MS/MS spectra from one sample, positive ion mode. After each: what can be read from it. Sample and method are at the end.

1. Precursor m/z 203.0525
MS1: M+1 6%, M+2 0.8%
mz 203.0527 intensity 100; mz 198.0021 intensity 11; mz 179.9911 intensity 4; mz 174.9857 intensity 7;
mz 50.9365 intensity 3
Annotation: Ion formula probably C6H12NaO6+. This ion alone may not settle the call. Observed at 9.3 min. Collision energy 35.

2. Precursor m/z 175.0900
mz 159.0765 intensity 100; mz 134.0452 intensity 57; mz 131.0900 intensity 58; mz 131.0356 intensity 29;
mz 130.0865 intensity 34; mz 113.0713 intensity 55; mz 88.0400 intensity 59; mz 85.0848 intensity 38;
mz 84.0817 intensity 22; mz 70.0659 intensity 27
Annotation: By mass alone: 113.0713 C5H9N2O+, 70.0659 C4H8N+. The spectrum may be mixed. Observed at 9.4 min. Collision energy 35.

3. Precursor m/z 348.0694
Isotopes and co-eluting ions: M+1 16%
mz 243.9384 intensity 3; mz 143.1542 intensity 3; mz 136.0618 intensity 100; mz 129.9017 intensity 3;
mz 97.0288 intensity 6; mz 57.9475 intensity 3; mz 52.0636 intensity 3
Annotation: Assigned ions: 136.0618 C5H6N5+, 97.0288 C5H5O2+. [M+H]+ of C10H14N5O7P; best candidate, uncertain: adenosine 5'-monophosphate, Nc1ncnc2c1ncn2C1OC(COP(=O)(O)O)C(O)C1O. Observed at 9.4 min. Collision energy 35.
Structure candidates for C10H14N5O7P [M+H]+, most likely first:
- adenosine 5'-monophosphate, Nc1ncnc2c1ncn2C1OC(COP(=O)(O)O)C(O)C1O 55%
- 2'-Adenylic acid, Nc1ncnc2c1ncn2C1OC(CO)C(O)C1OP(=O)(O)O 5%
- 7-(5-O-phosphono-ribofuranosyl)-7H-purin-2-amine, N=c1nc2ncn(C3OC(COP(=O)(O)O)C(O)C3O)c2c[nH]1 3%
- Alpha-adenosine monophosphate, Nc1ncnc2ncn(C3OC(COP(=O)(O)O)C(O)C3O)c12 3%
- other 34%

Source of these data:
Species: Mus musculus
Mass spectrometer: Thermo Q Exactive Orbitrap
Genotype: Akita diabetic dam
Material: fetal brain
Treatment: 13C-glucose infusion of dam for 3 hours
Health: diabetic pregnancy (hyperglycemic)
Time: embryonic day 18
This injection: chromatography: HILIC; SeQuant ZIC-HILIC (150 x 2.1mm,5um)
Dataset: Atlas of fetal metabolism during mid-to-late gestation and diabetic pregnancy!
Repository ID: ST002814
